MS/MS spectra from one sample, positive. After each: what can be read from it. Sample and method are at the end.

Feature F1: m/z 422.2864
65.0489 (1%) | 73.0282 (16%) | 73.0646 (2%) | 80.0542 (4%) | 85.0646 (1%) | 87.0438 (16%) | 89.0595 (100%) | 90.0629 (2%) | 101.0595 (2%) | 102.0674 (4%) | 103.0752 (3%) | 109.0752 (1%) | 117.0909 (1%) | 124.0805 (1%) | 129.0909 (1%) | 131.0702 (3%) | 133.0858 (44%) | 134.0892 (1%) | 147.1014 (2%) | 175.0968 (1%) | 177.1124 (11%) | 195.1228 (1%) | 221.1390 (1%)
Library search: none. No confident formula. Low-mass fragments fit 89.0595 C4H9O2+, 87.0438 C4H7O2+, 73.0282 C3H5O2+. tR 346 s.

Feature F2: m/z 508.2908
70.0651 (8%) <C4H8N+> | 74.0601 (8%) <C3H8NO+> | 81.0698 (8%) <C6H9+> | 93.0699 (6%) <C7H9+> | 98.0601 (52%) <C5H8NO+> | 99.0441 (18%) <C5H7O2+> | 107.0855 (9%) <C8H11+> | 110.0965 (12%) <C7H12N+> | 111.0806 (6%) <C7H11O+> | 128.1072 (15%) <C7H14NO+> | 136.0761 (6%) <C8H10NO+> | 145.1016 (7%) <C11H13+> | 150.0917 (14%) <C9H12NO+> | 154.0866 (23%) <C8H12NO2+> | 159.1174 (6%) <C12H15+> | 180.1389 (7%) <C11H18NO+> | 208.1341 (44%) <C12H18NO2+> | 250.1448 (12%) <C14H20NO3+> | 252.1608 (7%) | 268.1565 (6%) | 332.2235 (8%) <C20H30NO3+> | 346.2014 (5%) <C20H28NO4+> | 374.1960 (10%) <C21H28NO5+> | 378.1910 (18%) <C20H28NO6+> | 408.2408 (11%) | 412.2512 (7%) | 430.2619 (13%) | 448.2336 (100%) <C24H34NO7+ (loss of C3H8O)>
Likely CC(=O)OC(C)C=CC(=O)NC1CC(C)C(CC=C(C)C=CC2OC(C)(O)CC3(CO3)C2O)OC1C or a close isomer (C27H41NO8, [M+H]+). Estimated probability 0.81. tR 342 s.
Candidates, with the chance of each: CC(=O)OC(C)C=CC(=O)NC1CC(C)C(CC=C(C)C=CC2OC(C)(O)CC3(CO3)C2O)OC1C as [M+H]+ (0.50); CC(C=CC1OC(C)(C)CC2(CO2)C1O)=CCC1OCC(NC(=O)C=CC(C)OC(=O)C(C)C)CO1 as [M+H]+ (0.04); Spliceostatin H, CC(=O)OC(C)C=CC(=O)NC1CC(C)C(CC=C(C)C=CC2OC(C)(O)CC(O)(CO)C2O)OC1C as [M+H-H2O]+ (0.03); COC(=O)CC1CC2(CO2)C(O)C(C=CC(C)=CCC2OC(C)C(NC(=O)C=CC(C)O)CC2C)O1 as [M+H]+ (0.03); something else (0.40)

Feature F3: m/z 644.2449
84.0805 (3%) | 98.0597 (7%) <C5H8NO+> | 183.1494 (2%) | 234.9980 (6%) <C5H9NaO7P+> | 266.1140 (2%) | 332.2220 (7%) <C20H30NO3+> | 340.1883 (3%) | 351.2022 (6%) <C16H31O8+> | 352.2040 (7%) | 354.2038 (19%) | 380.1888 (5%) <C14H31NNaO9+> | 396.2133 (3%) | 398.1924 (2%) | 400.2098 (12%) | 414.2254 (72%) | 422.2302 (6%) | 428.2441 (7%) <C25H34NO5+> | 432.2146 (3%) | 446.2540 (3%) | 450.2252 (33%) | 468.2350 (23%) | 486.2470 (2%) | 492.2376 (3%) | 510.2456 (100%) | 528.2560 (25%) | 584.2794 (2%) | 626.2327 (8%) <C27H42NNaO12P+ (loss of H2O)> | 644.2458 (4%) <C27H44NNaO13P+ precursor>
Likely formula C27H44NO13P ([M+Na]+, ion C27H44NNaO13P+). This ion alone may not settle the call. Estimated probability 0.71. tR 342 s.

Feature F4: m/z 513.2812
70.0648 (8%) <C4H8N+> | 72.0804 (9%) <C4H10N+> | 84.0805 (9%) <C5H10N+> | 87.0436 (7%) <C4H7O2+> | 89.0593 (22%) <C4H9O2+> | 95.0852 (13%) <C7H11+> | 98.0596 (38%) <C5H8NO+> | 107.0851 (9%) <C8H11+> | 128.0702 (12%) <C6H10NO2+> | 128.1066 (8%) <C7H14NO+> | 133.0857 (10%) | 133.1008 (13%) | 135.0800 (11%) <C9H11O+> | 146.0808 (17%) <C6H12NO3+> | 147.1165 (17%) <C11H15+> | 154.0857 (7%) <C8H12NO2+> | 175.1115 (55%) <C12H15O+> | 192.1379 (13%) <C12H18NO+> | 193.1223 (14%) <C12H17O2+> | 208.1331 (37%) <C12H18NO2+> | 272.1649 (7%) <C17H22NO2+> | 290.1754 (41%) <C17H24NO3+> | 308.1860 (10%) <C17H26NO4+> | 338.1957 (11%) <C18H28NO5+> | 356.2069 (12%) <C18H30NO6+> | 435.2492 (36%) <C23H35N2O6+ (loss of C2H6O3)> | 453.2596 (100%) <C23H37N2O7+ (loss of C2H4O2)> | 495.2711 (9%) <C25H39N2O8+ (loss of H2O)>
Likely formula C25H40N2O9 ([M+H]+, ion C25H41N2O9+). Estimated probability 0.86. tR 346 s.

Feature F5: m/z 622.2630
87.0437 (13%) <C4H7O2+> | 89.0594 (68%) <C4H9O2+> | 90.0628 (11%) | 91.0637 (3%) | 98.0598 (27%) <C5H8NO+> | 99.0437 (3%) | 101.0594 (5%) <C5H9O2+> | 103.0751 (6%) <C5H11O2+> | 133.0857 (29%) | 134.0890 (6%) | 147.1014 (7%) <C7H15O3+> | 150.0548 (3%) | 154.0861 (11%) <C8H12NO2+> | 177.1121 (4%) <C8H17O4+> | 208.1333 (10%) <C12H18NO2+> | 268.1545 (8%) <C14H22NO4+> | 318.2072 (19%) <C19H28NO3+> | 330.2071 (3%) | 332.2224 (32%) <C20H30NO3+> | 334.1642 (4%) | 392.2423 (4%) | 410.2340 (7%) <C25H32NO4+> | 428.2442 (100%) <C25H34NO5+> | 446.2543 (45%) <C25H36NO6+> | 470.1920 (3%) | 488.2650 (17%) | 526.2201 (4%) | 544.2317 (14%) <C25H39NO10P+ (loss of C2H6O3)>
Likely formula C27H44NO13P ([M+H]+, ion C27H45NO13P+). Estimated probability 0.76. tR 342 s.

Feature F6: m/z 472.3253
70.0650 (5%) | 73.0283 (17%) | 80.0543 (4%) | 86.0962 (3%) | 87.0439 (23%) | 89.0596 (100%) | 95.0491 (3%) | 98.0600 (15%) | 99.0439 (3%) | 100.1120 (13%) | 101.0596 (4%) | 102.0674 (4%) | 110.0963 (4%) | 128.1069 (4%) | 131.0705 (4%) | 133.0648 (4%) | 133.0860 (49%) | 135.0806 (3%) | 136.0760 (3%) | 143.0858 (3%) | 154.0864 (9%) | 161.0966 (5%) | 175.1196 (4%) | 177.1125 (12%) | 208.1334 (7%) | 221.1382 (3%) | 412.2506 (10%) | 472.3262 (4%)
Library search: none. Candidate ion formulas, none certain: C23H47NNaO7+ (89% of fragment height). Low-mass fragments fit 154.0864 C8H12NO2+, 100.1120 C6H14N+, 98.0600 C5H8NO+, 89.0596 C4H9O2+, 87.0439 C4H7O2+, 73.0283 C3H5O2+. tR 344 s.

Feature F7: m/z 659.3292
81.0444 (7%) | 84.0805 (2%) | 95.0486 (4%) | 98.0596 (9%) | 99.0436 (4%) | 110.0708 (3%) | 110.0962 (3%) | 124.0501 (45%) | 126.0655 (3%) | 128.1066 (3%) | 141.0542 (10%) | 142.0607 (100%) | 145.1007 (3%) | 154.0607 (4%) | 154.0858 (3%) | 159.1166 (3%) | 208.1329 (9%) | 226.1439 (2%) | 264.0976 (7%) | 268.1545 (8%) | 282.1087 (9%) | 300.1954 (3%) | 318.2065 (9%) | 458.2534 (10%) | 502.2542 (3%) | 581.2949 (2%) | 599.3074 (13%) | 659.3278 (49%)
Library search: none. No confident formula. Mass differences fit C2H4O2 to 599.3074. Low-mass fragments fit 142.0607 C5H8N3O2+, 124.0501 C5H6N3O+, 81.0444 C4H5N2+. tR 344 s.

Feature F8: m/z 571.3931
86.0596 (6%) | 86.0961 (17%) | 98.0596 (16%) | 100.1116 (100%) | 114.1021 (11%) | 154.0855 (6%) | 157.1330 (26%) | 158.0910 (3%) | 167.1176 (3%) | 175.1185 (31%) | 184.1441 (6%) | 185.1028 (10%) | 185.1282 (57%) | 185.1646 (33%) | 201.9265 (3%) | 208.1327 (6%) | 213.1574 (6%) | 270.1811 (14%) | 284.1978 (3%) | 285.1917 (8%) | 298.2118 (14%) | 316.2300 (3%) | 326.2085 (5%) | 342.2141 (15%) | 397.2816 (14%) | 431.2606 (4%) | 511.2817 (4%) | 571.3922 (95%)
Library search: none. No confident formula. Low-mass fragments fit 114.1021 C5H12N3+, 100.1116 C6H14N+, 86.0961 C5H12N+, 86.0596 C4H8NO+. tR 343 s.

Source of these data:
Sample origin: Burkholderia
Acquired on: Orbitrap ID-X
Study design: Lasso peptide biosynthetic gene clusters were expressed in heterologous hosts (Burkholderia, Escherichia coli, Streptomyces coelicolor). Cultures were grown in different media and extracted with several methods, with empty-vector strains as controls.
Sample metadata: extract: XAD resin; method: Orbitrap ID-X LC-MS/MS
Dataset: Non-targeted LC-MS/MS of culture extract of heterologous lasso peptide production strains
